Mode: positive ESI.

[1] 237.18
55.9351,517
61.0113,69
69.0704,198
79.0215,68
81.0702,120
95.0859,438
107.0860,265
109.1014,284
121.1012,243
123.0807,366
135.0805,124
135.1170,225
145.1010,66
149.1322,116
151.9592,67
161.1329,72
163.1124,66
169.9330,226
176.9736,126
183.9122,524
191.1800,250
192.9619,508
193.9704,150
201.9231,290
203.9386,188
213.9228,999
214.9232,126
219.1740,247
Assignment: No confident match or formula. Retention time: 1.1 min.

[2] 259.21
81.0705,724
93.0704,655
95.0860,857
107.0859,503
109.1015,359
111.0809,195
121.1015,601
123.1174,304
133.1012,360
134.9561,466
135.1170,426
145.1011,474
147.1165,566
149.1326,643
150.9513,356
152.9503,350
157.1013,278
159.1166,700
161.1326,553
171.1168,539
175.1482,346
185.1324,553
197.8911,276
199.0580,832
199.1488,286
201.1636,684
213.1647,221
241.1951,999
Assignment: Not annotated. Retention time: 1.4 min.

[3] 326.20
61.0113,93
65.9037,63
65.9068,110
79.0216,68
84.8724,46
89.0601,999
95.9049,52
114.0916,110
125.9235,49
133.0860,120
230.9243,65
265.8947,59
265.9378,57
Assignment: Small ions: 114.0916 C6H12NO+, 89.0601 C4H9O2+. Retention time: 1.5 min.

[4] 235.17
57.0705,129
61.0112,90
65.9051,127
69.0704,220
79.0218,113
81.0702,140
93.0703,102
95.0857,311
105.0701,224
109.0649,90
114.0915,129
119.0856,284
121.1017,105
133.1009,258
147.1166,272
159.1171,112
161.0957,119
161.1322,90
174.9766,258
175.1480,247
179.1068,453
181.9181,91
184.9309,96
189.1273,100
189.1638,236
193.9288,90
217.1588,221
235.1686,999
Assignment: Small ions: 119.0856 C9H11+, 109.0649 C7H9O+, 105.0701 C8H9+, 95.0857 C7H11+, 93.0703 C7H9+, 81.0702 C6H9+, 69.0704 C5H9+, 57.0705 C4H9+. Retention time: 1.8 min.

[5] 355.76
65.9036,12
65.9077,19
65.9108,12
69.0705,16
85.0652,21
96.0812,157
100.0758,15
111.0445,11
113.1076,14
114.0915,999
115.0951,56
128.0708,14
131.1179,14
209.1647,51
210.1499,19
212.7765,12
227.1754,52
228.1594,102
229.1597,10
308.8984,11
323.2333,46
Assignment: Small ions: 114.0915 C6H12NO+, 96.0812 C6H10N+. Retention time: 2.0 min.

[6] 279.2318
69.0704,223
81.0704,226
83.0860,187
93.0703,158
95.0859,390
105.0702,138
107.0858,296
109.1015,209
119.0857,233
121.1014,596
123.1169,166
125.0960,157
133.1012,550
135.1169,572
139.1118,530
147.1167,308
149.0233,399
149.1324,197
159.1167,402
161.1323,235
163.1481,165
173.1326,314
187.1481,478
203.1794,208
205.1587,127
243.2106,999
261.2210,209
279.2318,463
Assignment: Small ions: 139.1118 C9H15O+, 125.0960 C8H13O+, 119.0857 C9H11+, 109.1015 C8H13+, 107.0858 C8H11+, 105.0702 C8H9+, 95.0859 C7H11+, 93.0703 C7H9+, 83.0860 C6H11+, 81.0704 C6H9+, 69.0704 C5H9+. Retention time: 2.0 min.

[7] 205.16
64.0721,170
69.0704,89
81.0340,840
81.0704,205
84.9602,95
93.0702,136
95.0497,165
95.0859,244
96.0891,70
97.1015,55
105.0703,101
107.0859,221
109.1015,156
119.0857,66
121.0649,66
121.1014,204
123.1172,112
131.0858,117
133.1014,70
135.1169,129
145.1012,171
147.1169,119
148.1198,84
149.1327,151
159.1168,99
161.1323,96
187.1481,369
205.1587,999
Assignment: Small ions: 131.0858 C10H11+, 121.0649 C8H9O+, 119.0857 C9H11+, 109.1015 C8H13+, 107.0859 C8H11+, 105.0703 C8H9+, 97.1015 C7H13+, 95.0859 C7H11+, 95.0497 C6H7O+, 93.0702 C7H9+, 81.0704 C6H9+, 81.0340 C5H5O+, 69.0704 C5H9+. Retention time: 2.0 min.

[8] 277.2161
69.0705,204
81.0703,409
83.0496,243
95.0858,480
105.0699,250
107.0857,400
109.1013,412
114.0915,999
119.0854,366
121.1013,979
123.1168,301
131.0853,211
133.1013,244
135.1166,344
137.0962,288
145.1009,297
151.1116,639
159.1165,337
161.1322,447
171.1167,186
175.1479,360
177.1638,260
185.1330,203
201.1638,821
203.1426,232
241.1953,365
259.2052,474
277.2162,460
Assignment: Small ions: 137.0962 C9H13O+, 131.0853 C10H11+, 119.0854 C9H11+, 109.1013 C8H13+, 107.0857 C8H11+, 105.0699 C8H9+, 95.0858 C7H11+, 83.0496 C5H7O+, 81.0703 C6H9+, 69.0705 C5H9+. Retention time: 2.3 min.

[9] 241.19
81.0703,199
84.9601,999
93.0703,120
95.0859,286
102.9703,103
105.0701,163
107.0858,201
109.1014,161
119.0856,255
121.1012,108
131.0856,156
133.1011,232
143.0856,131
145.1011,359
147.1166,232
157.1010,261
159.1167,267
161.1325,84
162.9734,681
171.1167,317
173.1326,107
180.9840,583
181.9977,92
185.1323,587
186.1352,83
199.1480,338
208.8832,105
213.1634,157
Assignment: Small ions: 109.1014 C8H13+, 107.0858 C8H11+, 95.0859 C7H11+, 93.0703 C7H9+, 81.0703 C6H9+. Retention time: 2.9 min.

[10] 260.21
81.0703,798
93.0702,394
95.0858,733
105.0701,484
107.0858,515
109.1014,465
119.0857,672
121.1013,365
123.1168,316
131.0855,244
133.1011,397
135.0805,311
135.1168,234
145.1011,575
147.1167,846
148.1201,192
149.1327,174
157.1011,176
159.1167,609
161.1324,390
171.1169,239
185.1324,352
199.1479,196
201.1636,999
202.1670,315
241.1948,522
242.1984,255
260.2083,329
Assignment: Small ions: 109.1014 C8H13+, 107.0858 C8H11+, 95.0858 C7H11+, 93.0702 C7H9+, 81.0703 C6H9+. Retention time: 2.9 min.

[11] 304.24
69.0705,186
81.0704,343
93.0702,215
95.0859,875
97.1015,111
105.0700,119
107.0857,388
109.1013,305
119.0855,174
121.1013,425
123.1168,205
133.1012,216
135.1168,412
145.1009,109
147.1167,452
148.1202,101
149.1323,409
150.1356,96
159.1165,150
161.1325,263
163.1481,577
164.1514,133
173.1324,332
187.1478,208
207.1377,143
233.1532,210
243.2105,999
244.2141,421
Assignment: Small ions: 119.0855 C9H11+, 109.1013 C8H13+, 107.0857 C8H11+, 105.0700 C8H9+, 97.1015 C7H13+, 95.0859 C7H11+, 93.0702 C7H9+, 81.0704 C6H9+, 69.0705 C5H9+. Retention time: 2.9 min.

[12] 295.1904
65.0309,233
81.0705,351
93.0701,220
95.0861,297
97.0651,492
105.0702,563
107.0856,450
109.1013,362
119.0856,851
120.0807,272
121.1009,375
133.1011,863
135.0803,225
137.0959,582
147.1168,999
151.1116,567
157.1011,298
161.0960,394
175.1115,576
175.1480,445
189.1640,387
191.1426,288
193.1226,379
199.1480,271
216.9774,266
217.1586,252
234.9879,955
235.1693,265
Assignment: Small ions: 151.1116 C10H15O+, 135.0803 C9H11O+, 120.0807 C8H10N+, 119.0856 C9H11+, 109.1013 C8H13+, 107.0856 C8H11+, 105.0702 C8H9+, 97.0651 C6H9O+, 95.0861 C7H11+, 93.0701 C7H9+, 81.0705 C6H9+. Retention time: 3.0 min.

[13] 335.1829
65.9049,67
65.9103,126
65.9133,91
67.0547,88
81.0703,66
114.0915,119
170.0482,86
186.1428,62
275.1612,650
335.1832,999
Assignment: Small ions: 114.0915 C6H12NO+, 81.0703 C6H9+, 67.0547 C5H7+. Retention time: 3.0 min.

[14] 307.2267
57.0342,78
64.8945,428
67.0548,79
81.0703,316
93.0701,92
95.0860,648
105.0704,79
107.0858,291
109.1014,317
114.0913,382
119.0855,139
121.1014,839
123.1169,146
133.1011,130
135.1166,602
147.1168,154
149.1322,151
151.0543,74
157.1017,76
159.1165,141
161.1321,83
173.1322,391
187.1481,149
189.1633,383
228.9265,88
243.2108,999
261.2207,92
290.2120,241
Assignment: Small ions: 119.0855 C9H11+, 114.0913 C6H12NO+, 109.1014 C8H13+, 107.0858 C8H11+, 105.0704 C8H9+, 95.0860 C7H11+, 93.0701 C7H9+, 81.0703 C6H9+, 67.0548 C5H7+, 57.0342 C3H5O+. Retention time: 3.0 min.

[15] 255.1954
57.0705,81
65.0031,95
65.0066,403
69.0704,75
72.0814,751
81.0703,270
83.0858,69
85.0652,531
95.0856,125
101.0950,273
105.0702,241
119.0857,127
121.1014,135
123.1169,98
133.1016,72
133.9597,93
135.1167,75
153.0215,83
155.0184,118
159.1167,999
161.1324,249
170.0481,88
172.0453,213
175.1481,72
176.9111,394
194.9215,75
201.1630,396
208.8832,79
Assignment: Small ions: 95.0856 C7H11+, 85.0652 C5H9O+, 83.0858 C6H11+, 81.0703 C6H9+, 69.0704 C5H9+, 57.0705 C4H9+. Retention time: 3.1 min.

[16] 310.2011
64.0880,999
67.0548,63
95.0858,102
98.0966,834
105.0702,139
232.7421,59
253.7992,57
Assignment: Small ions: 105.0702 C8H9+, 98.0966 C6H12N+, 95.0858 C7H11+, 67.0548 C5H7+. Retention time: 3.3 min.

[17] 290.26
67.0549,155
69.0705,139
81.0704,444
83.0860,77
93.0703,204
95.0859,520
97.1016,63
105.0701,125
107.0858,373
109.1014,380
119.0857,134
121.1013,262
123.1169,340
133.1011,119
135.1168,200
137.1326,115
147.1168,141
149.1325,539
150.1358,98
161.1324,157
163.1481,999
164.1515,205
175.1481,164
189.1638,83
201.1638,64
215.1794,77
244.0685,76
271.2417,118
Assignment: Small ions: 137.1326 C10H17+, 119.0857 C9H11+, 109.1014 C8H13+, 107.0858 C8H11+, 105.0701 C8H9+, 97.1016 C7H13+, 95.0859 C7H11+, 93.0703 C7H9+, 83.0860 C6H11+, 81.0704 C6H9+, 69.0705 C5H9+, 67.0549 C5H7+. Retention time: 3.8 min.

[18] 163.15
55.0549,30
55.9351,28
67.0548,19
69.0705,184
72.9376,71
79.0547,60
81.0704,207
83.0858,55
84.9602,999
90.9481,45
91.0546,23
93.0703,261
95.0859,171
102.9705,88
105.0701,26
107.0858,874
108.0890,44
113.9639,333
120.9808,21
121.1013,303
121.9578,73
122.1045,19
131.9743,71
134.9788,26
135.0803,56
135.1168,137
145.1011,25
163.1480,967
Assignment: Small ions: 107.0858 C8H11+, 95.0859 C7H11+, 93.0703 C7H9+, 83.0858 C6H11+, 81.0704 C6H9+, 79.0547 C6H7+, 69.0705 C5H9+. Retention time: 3.9 min.

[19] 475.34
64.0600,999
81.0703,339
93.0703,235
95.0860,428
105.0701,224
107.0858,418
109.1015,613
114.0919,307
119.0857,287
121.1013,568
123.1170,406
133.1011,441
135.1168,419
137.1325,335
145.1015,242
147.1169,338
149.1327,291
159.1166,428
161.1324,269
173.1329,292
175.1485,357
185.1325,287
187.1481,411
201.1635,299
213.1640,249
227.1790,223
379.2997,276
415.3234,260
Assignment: Small ions: 137.1325 C10H17+, 119.0857 C9H11+, 114.0919 C6H12NO+, 109.1015 C8H13+, 107.0858 C8H11+, 105.0701 C8H9+, 95.0860 C7H11+, 93.0703 C7H9+, 81.0703 C6H9+. Retention time: 3.9 min.

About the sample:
Organism: Euphorbiaceae
Instrument: Q-Exactive Plus
Preparation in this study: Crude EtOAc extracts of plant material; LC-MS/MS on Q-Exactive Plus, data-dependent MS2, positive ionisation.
This injection: material: plant crude extract; setting: New Caledonia; extract: ethyl acetate; method: Q-Exactive Plus, ddMS2, positive mode
Dataset: New Caledonian Euphorbiaceae part2
Repository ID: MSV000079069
